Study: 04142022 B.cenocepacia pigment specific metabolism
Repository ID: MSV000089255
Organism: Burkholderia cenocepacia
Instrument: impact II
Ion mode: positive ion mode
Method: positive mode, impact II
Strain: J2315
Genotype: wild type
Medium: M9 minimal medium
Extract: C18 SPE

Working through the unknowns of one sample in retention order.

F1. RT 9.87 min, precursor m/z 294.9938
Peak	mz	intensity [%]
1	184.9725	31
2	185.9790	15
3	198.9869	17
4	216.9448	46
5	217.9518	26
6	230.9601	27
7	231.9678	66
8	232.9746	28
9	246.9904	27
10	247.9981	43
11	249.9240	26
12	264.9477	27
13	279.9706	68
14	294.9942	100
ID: Likely inorganic or metal-containing ion.

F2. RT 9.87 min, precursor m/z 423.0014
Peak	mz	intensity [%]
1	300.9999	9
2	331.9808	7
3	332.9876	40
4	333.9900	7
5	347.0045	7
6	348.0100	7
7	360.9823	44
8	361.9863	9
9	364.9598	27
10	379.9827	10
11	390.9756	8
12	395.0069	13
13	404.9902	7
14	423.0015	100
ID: Likely formula C18H14O6S3 ([M+H]+, ion C18H15O6S3+).
Peak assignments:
- m/z 331.9808 C15H8O5S2+•
- m/z 332.9876 C15H9O5S2+ loss of C3H6OS
- m/z 348.0100 C16H12O5S2+•
- m/z 360.9823 C16H9O6S2+ loss of C2H6S
- m/z 364.9598 C15H9O5S3+ loss of C3H6O
- m/z 379.9827 C16H12O5S3+•
- m/z 390.9756 C17H11O5S3+ loss of CH4O
- m/z 395.0069 C17H15O5S3+ loss of CO
- m/z 404.9902 C18H13O5S3+ loss of H2O
- m/z 423.0015 precursor

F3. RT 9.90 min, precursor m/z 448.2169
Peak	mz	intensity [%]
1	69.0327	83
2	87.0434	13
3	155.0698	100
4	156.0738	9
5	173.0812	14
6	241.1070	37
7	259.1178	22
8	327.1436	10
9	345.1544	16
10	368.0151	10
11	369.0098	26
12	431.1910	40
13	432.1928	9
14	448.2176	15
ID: Tentatively CC1CC(=O)OC(C)CC(=O)OC(C)CC(=O)OC(C)CC(=O)OC(C)CC(=O)O1 (C20H30O10, [M+NH4]+). Class: Carboxylic acids and derivatives.
Chance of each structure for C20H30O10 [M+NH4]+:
- CC1CC(=O)OC(C)CC(=O)OC(C)CC(=O)OC(C)CC(=O)OC(C)CC(=O)O1, p=51%
- not listed, p=49%
Peak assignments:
- m/z 69.0327 C4H5O+
- m/z 87.0434 C4H7O2+
- m/z 155.0698 C8H11O3+
- m/z 241.1070 C12H17O5+
- m/z 327.1436 C16H23O7+
- m/z 345.1544 C16H25O8+
- m/z 431.1910 C20H31O10+ loss of NH3
- m/z 448.2176 precursor

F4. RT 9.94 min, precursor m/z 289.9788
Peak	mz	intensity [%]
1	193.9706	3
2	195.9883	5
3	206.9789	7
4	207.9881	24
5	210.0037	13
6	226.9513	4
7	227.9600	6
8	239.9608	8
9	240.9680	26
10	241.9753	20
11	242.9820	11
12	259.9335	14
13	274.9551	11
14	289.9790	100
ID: Likely inorganic or metal-containing ion.

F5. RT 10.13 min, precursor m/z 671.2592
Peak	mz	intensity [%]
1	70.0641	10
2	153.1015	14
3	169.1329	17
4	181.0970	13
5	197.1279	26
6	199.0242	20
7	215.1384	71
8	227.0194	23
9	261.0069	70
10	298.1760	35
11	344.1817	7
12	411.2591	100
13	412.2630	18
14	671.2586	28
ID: Low-mass fragments fit 169.1329 C9H17N2O+, 153.1015 C8H13N2O+.

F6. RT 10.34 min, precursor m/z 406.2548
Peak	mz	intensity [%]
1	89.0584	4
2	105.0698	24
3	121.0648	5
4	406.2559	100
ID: Likely formula C21H37NO5 ([M+Na]+, ion C21H37NNaO5+). Another ion of the same compound would help confirm this.
Peak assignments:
- m/z 105.0698 C8H9+
- m/z 121.0648 C8H9O+
- m/z 406.2559 precursor

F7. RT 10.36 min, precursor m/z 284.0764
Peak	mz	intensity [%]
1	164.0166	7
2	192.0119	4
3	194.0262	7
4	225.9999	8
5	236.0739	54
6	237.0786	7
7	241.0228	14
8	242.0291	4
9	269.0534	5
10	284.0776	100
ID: Likely formula C13H17NO2S2 ([M+H]+, ion C13H18NO2S2+).
Peak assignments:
- m/z 164.0166 C8H6NOS+
- m/z 194.0262 C9H8NO2S+ loss of C4H10S
- m/z 236.0739 C12H14NO2S+ loss of CH4S
- m/z 284.0776 precursor

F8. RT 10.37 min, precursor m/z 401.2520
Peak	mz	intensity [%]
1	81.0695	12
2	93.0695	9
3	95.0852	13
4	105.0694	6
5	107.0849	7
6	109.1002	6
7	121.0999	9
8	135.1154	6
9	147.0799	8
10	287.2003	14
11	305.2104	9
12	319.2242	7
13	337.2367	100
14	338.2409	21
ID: Likely formula C21H36O7 ([M+H]+, ion C21H37O7+).
Peak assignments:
- m/z 81.0695 C6H9+
- m/z 93.0695 C7H9+
- m/z 95.0852 C7H11+
- m/z 105.0694 C8H9+
- m/z 107.0849 C8H11+
- m/z 109.1002 C8H13+
- m/z 121.0999 C9H13+
- m/z 135.1154 C10H15+
- m/z 147.0799 C10H11O+
- m/z 287.2003 C19H27O2+
- m/z 305.2104 C19H29O3+ loss of C2H8O4
- m/z 319.2242 C20H31O3+ loss of CH6O4
- m/z 337.2367 C20H33O4+ loss of CH2O2 + H2O

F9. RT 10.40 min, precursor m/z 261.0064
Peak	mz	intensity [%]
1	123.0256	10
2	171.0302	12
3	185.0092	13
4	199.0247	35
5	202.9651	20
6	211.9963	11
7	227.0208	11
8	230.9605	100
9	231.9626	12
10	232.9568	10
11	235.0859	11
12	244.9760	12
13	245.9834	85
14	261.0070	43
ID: Likely formula C10H12O2S3 ([M+H]+, ion C10H13O2S3+). Class: Organooxygen compounds.
Chance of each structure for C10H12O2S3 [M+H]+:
- CSC1=C(C)C(=O)C(SC)=C(SC)C1=O, p=30%
- CSC1=C(C)C(SC)=C(SC)C(=O)C1=O (in silico), p=3%
- not listed, p=67%
Peak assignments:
- m/z 123.0256 C7H7S+
- m/z 185.0092 C8H9OS2+ loss of C2H4OS
- m/z 199.0247 C9H11OS2+ loss of CH2OS
- m/z 202.9651 C7H7OS3+ loss of C3H6O
- m/z 244.9760 C9H9O2S3+ loss of CH4
- m/z 245.9834 C9H10O2S3+•
- m/z 261.0070 precursor

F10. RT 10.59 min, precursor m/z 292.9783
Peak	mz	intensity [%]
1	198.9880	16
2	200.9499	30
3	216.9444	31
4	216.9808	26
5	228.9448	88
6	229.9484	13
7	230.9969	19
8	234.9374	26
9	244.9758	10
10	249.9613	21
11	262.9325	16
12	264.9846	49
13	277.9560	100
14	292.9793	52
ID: Likely inorganic or metal-containing ion.

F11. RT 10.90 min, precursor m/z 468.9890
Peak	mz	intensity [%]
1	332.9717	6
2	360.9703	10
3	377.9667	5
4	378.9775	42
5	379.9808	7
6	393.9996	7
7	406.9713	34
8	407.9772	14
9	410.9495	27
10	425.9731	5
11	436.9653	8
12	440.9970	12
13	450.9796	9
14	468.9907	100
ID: Likely inorganic or metal-containing ion.

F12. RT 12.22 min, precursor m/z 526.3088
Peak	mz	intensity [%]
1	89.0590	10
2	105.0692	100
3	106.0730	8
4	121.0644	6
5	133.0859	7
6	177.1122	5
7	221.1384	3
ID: Low-mass fragments fit 133.0859 C6H13O3+, 121.0644 C8H9O+, 105.0692 C8H9+, 89.0590 C4H9O2+.

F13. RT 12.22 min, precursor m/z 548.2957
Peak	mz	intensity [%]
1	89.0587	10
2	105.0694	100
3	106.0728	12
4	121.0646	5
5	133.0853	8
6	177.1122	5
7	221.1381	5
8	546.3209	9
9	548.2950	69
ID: Low-mass fragments fit 133.0853 C6H13O3+, 121.0646 C8H9O+, 105.0694 C8H9+, 89.0587 C4H9O2+.

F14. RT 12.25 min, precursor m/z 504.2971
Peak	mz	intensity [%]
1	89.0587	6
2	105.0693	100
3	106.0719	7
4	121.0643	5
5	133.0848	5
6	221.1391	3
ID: Low-mass fragments fit 105.0693 C8H9+, 89.0587 C4H9O2+.

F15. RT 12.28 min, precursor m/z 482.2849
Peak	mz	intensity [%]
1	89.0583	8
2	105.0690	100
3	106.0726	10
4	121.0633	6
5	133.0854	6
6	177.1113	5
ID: Low-mass fragments fit 133.0854 C6H13O3+, 105.0690 C8H9+. Tentative formulas, best first: C24H40N3O7+ (100% of fragment height).
